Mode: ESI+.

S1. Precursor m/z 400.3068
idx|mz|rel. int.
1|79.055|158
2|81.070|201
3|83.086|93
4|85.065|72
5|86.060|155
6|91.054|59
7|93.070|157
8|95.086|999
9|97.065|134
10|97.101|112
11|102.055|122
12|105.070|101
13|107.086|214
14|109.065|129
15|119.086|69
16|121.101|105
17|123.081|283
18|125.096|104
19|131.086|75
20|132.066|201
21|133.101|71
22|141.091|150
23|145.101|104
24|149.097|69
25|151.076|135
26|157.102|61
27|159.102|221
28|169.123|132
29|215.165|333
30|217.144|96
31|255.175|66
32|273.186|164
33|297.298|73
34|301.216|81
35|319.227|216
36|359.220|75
Tentative composition C22H42NO5+. Estimated probability 0.76. Observed at 12.3 min.
Annotated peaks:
  319.227 = C20H31O3+
  301.216 = C20H29O2+
  217.144 = C11H21O4+
  215.165 = C12H23O3+
  169.123 = C10H17O2+
  159.102 = C8H15O3+
  157.102 = C12H13+
  151.076 = C9H11O2+
  149.097 = C10H13O+
  145.101 = C11H13+
  141.091 = C8H13O2+
  133.101 = C10H13+
  131.086 = C10H11+
  125.096 = C8H13O+
  123.081 = C8H11O+
  121.101 = C9H13+
  119.086 = C9H11+
  109.065 = C7H9O+
  107.086 = C8H11+
  105.070 = C8H9+
  97.101 = C7H13+
  97.065 = C6H9O+
  95.086 = C7H11+
  93.070 = C7H9+
  91.054 = C7H7+
  85.065 = C5H9O+
  83.086 = C6H11+
  81.070 = C6H9+
  79.055 = C6H7+

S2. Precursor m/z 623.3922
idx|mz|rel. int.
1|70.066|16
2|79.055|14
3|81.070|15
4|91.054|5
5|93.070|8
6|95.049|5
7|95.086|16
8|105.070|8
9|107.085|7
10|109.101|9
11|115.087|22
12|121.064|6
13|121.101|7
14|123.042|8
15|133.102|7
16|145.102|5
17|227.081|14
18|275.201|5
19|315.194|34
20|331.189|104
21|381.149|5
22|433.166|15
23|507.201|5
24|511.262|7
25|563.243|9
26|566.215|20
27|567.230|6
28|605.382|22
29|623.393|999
Losses from the precursor: H2O to 605.382. Low-mass fragments fit 145.102 C11H13+, 133.102 C10H13+, 121.101 C9H13+, 115.087 C5H11N2O+, 109.101 C8H13+, 107.085 C8H11+, 105.070 C8H9+, 95.086 C7H11+, 93.070 C7H9+, 91.054 C7H7+, 81.070 C6H9+, 79.055 C6H7+, 70.066 C4H8N+. Ranked ion formulas (unconfirmed): C34H51N6O5+ (score 0.22, explains 82%). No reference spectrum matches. Observed at 13.4 min.

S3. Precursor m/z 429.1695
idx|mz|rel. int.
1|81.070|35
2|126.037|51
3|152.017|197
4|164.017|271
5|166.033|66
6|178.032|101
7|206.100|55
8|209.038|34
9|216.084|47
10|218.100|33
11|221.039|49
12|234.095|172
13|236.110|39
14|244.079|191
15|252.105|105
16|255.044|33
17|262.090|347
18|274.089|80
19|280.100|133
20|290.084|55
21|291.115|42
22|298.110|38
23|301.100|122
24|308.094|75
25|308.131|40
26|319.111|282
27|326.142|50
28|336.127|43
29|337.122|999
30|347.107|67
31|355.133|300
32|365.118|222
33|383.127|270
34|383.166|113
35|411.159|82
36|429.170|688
Losses from the precursor: C2H6O to 383.127. Ranked ion formulas (unconfirmed): C19H29N2O7S+ (score 0.67, explains 88%). The first would be C19H28N2O7S as [M+H]+. Under C19H29N2O7S+: assigned ions: 411.159 C19H27N2O6S+, 383.127 C17H23N2O6S+, 365.118 C17H21N2O5S+, 355.133 C16H23N2O5S+, 347.107 C17H19N2O4S+, 337.122 C16H21N2O4S+, 336.127 C17H22NO4S+, 326.142 C16H24NO4S+, 319.111 C16H19N2O3S+, 308.094 C15H18NO4S+, 301.100 C16H17N2O2S+, 280.100 C14H18NO3S+, 262.090 C14H16NO2S+, 252.105 C13H18NO2S+, 234.095 C13H16NOS+, 216.084 C13H14NS+, 206.100 C12H16NS+, 178.032 C9H8NOS+, 166.033 C8H8NOS+, 164.017 C8H6NOS+, 152.017 C7H6NOS+, 126.037 C6H8NS+. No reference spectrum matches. Observed at 11.5 min.

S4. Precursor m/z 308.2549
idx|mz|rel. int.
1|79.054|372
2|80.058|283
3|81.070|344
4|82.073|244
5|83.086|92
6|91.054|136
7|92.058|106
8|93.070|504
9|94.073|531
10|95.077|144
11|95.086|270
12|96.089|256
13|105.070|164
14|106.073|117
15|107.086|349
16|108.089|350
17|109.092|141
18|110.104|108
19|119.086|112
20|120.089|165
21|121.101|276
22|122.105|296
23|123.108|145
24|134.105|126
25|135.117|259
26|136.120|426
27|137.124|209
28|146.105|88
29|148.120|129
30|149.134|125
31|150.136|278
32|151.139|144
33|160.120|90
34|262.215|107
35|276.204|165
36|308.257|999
Low-mass fragments fit 107.086 C8H11+, 105.070 C8H9+, 95.086 C7H11+, 93.070 C7H9+, 91.054 C7H7+, 83.086 C6H11+, 81.070 C6H9+, 79.054 C6H7+. No confident formula. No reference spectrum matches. Observed at 13.2 min.

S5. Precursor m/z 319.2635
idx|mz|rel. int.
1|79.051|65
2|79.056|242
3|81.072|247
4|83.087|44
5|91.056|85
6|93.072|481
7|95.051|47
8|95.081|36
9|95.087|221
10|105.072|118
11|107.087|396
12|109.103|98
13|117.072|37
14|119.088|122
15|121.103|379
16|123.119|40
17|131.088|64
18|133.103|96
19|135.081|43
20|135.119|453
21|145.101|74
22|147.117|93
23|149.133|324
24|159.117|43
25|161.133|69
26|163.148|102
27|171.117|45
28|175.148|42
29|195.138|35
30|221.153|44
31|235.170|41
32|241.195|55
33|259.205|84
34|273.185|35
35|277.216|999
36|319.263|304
Tentative composition C21H35O2+. This ion alone may not settle the call. Some main peaks are unassigned, so the spectrum may be mixed. Observed at 13.5 min.

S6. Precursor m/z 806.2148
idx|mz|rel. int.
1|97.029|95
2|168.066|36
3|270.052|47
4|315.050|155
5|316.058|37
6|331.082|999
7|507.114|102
Tentative composition C36H40NO20+. Class: Flavonoids. Estimated probability 0.74. Observed at 10.3 min.
Annotated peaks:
  507.114 = C23H23O13+
  331.082 = C17H15O7+
  315.050 = C16H11O7+
  97.029 = C5H5O2+

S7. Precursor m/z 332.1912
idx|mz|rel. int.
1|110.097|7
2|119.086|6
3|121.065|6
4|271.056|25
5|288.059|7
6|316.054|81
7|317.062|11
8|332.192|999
Tentative composition C18H28NaO4+. What was isolated is the M+1 isotope of that ion. Observed at 10.7 min.

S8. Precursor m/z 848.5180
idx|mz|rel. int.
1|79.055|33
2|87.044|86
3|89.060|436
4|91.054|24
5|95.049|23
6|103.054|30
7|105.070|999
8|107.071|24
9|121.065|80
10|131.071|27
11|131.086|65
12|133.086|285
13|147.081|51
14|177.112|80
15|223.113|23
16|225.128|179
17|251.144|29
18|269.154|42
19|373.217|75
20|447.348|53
Tentative composition C46H74NO13+. Estimated probability 0.56. Observed at 12.3 min.
Annotated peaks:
  447.348 = C28H47O4+
  373.217 = C26H29O2+
  269.154 = C18H21O2+
  225.128 = C16H17O+
  147.081 = C10H11O+
  131.086 = C10H11+
  121.065 = C8H9O+
  105.070 = C8H9+
  87.044 = C4H7O2+

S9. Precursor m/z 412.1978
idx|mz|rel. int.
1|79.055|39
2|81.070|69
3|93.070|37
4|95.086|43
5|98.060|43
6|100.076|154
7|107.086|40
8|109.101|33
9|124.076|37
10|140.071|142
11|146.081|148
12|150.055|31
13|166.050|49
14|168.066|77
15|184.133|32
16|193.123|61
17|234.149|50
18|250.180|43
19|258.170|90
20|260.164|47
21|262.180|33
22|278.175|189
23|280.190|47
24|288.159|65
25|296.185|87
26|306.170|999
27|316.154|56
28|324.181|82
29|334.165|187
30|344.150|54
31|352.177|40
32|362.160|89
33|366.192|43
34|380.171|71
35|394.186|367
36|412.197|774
Tentative composition C20H30NO8+. Estimated probability 0.67. Observed at 10.0 min.
Annotated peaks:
  412.197 = C20H30NO8+ precursor
  394.186 = C20H28NO7+
  380.171 = C19H26NO7+
  366.192 = C19H28NO6+
  362.160 = C19H24NO6+
  352.177 = C18H26NO6+
  344.150 = C19H22NO5+
  334.165 = C18H24NO5+
  324.181 = C17H26NO5+
  316.154 = C18H22NO4+
  306.170 = C17H24NO4+
  296.185 = C16H26NO4+
  288.159 = C17H22NO3+
  280.190 = C16H26NO3+
  278.175 = C16H24NO3+
  260.164 = C16H22NO2+
  258.170 = C13H24NO4+
  250.180 = C15H24NO2+
  234.149 = C14H20NO2+
  193.123 = C12H17O2+
  168.066 = C8H10NO3+
  166.050 = C8H8NO3+
  146.081 = C6H12NO3+
  140.071 = C7H10NO2+
  107.086 = C8H11+
  100.076 = C5H10NO+
  98.060 = C5H8NO+
  95.086 = C7H11+
  81.070 = C6H9+

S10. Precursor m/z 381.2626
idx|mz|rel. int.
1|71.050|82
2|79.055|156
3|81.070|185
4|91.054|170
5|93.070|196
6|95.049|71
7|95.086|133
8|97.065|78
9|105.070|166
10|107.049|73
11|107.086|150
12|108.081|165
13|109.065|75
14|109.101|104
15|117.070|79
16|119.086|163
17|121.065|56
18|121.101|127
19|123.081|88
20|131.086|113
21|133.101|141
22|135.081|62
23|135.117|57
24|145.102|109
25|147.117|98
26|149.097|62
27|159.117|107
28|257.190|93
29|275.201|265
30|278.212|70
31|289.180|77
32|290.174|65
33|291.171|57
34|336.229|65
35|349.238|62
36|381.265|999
Losses from the precursor: CH4O to 349.238. Low-mass fragments fit 159.117 C12H15+, 149.097 C10H13O+, 147.117 C11H15+, 145.102 C11H13+, 135.117 C10H15+, 135.081 C9H11O+, 133.101 C10H13+, 131.086 C10H11+, 123.081 C8H11O+, 121.101 C9H13+, 121.065 C8H9O+, 119.086 C9H11+, 117.070 C9H9+, 109.101 C8H13+, 109.065 C7H9O+, 108.081 C7H10N+, 107.086 C8H11+, 107.049 C7H7O+, 105.070 C8H9+, 97.065 C6H9O+, 95.086 C7H11+, 95.049 C6H7O+, 93.070 C7H9+, 91.054 C7H7+, 81.070 C6H9+, 79.055 C6H7+, 71.050 C4H7O+. No confident formula. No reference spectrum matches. Observed at 10.0 min.

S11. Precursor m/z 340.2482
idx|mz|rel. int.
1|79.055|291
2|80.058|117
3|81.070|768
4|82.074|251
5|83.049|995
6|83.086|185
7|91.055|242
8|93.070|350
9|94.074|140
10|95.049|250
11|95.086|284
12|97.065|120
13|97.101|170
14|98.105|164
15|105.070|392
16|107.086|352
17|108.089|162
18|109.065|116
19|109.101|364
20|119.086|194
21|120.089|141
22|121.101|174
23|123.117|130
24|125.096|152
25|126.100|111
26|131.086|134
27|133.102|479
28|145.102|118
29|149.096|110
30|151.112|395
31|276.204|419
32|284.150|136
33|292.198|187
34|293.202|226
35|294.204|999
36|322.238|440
The ion is C19H34NO4+. Estimated probability 0.91. Observed at 12.7 min.
Annotated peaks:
  322.238 = C19H32NO3+
  151.112 = C10H15O+
  149.096 = C10H13O+
  145.102 = C11H13+
  133.102 = C10H13+
  131.086 = C10H11+
  125.096 = C8H13O+
  123.117 = C9H15+
  121.101 = C9H13+
  119.086 = C9H11+
  109.101 = C8H13+
  109.065 = C7H9O+
  107.086 = C8H11+
  105.070 = C8H9+
  97.101 = C7H13+
  97.065 = C6H9O+
  95.086 = C7H11+
  95.049 = C6H7O+
  93.070 = C7H9+
  91.055 = C7H7+
  83.086 = C6H11+
  83.049 = C5H7O+
  81.070 = C6H9+
  79.055 = C6H7+

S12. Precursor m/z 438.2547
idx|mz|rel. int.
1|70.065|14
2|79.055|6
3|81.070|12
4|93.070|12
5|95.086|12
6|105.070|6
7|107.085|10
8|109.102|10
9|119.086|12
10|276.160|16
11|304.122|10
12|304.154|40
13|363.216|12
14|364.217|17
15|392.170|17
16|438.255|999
Low-mass fragments fit 119.086 C9H11+, 109.102 C8H13+, 107.085 C8H11+, 105.070 C8H9+, 95.086 C7H11+, 93.070 C7H9+, 81.070 C6H9+, 79.055 C6H7+, 70.065 C4H8N+. No confident formula. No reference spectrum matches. Observed at 11.3 min.

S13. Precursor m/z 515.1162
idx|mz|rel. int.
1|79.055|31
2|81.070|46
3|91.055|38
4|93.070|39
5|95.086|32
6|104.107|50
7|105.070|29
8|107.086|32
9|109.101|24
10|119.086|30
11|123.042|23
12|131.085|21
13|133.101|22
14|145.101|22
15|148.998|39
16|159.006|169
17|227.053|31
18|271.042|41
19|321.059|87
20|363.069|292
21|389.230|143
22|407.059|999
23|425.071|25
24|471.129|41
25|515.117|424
Ion C23H24NaO12+, likely [M+Na]+ of C23H24O12; structure open. Estimated probability 0.90. Observed at 10.9 min.
Annotated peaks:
  515.117 = C23H24NaO12+ precursor
  471.129 = C22H24NaO10+
  407.059 = C16H16NaO11+
  363.069 = C15H16NaO9+
  321.059 = C13H14NaO8+
  271.042 = C9H12NaO8+
  159.006 = C7H4NaO3+
  81.070 = C6H9+

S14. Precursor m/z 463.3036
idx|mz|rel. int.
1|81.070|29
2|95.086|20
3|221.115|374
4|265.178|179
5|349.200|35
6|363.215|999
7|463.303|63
Ion C25H44NaO6+, likely [M+Na]+ of C25H44O6; structure open. Estimated probability 0.73. Observed at 13.6 min.
Annotated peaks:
  463.303 = C25H44NaO6+ precursor
  363.215 = C19H32NaO5+
  265.178 = C14H26NaO3+
  221.115 = C11H18NaO3+

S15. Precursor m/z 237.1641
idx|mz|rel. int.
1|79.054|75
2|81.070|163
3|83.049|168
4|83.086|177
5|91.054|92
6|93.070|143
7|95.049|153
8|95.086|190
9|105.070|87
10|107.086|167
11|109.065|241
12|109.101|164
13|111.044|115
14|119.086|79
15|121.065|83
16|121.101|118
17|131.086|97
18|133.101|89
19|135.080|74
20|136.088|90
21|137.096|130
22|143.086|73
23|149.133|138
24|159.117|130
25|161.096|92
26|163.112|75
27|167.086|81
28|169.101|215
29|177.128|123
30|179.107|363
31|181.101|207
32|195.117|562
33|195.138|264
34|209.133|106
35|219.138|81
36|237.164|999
Tentative composition C18H21+. Estimated probability 0.68. Observed at 10.5 min.
Annotated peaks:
  237.164 = C18H21+ precursor
  209.133 = C16H17+
  195.117 = C15H15+
  181.101 = C14H13+
  169.101 = C13H13+
  167.086 = C13H11+
  159.117 = C12H15+
  149.133 = C11H17+
  143.086 = C11H11+
  133.101 = C10H13+
  131.086 = C10H11+
  121.101 = C9H13+
  119.086 = C9H11+
  109.101 = C8H13+
  107.086 = C8H11+
  105.070 = C8H9+
  95.086 = C7H11+
  93.070 = C7H9+
  91.054 = C7H7+
  83.086 = C6H11+
  81.070 = C6H9+
  79.054 = C6H7+

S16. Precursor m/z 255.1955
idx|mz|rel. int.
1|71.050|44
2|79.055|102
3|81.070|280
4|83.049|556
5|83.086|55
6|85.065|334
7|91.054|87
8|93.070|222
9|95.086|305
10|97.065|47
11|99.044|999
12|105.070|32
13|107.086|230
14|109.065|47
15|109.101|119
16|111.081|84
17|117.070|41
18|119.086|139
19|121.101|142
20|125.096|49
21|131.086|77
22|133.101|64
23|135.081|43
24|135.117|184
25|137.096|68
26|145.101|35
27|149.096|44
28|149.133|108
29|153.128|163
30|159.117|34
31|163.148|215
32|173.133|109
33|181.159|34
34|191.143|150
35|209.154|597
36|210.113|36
Ion C15H27O3+, likely [M+H]+ of C15H26O3; structure open. Estimated probability 0.85. Observed at 13.4 min.
Annotated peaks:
  209.154 = C13H21O2+
  191.143 = C13H19O+
  173.133 = C13H17+
  163.148 = C12H19+
  153.128 = C10H17O+
  149.133 = C11H17+
  137.096 = C9H13O+
  135.117 = C10H15+
  135.081 = C9H11O+
  133.101 = C10H13+
  131.086 = C10H11+
  125.096 = C8H13O+
  121.101 = C9H13+
  119.086 = C9H11+
  117.070 = C9H9+
  111.081 = C7H11O+
  109.101 = C8H13+
  109.065 = C7H9O+
  107.086 = C8H11+
  99.044 = C5H7O2+
  97.065 = C6H9O+
  95.086 = C7H11+
  93.070 = C7H9+
  91.054 = C7H7+
  85.065 = C5H9O+
  83.086 = C6H11+
  83.049 = C5H7O+
  81.070 = C6H9+
  79.055 = C6H7+
  71.050 = C4H7O+

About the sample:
Source given for the study: Solanum lycopersicum
Acquired on: Q Exactive
Sample metadata: method: Scherzo column, positive ESI, Q Exactive; material: soil; extract: methanol-water (1:1)
Title: Tomato Endophyte Positive Mode
Accession: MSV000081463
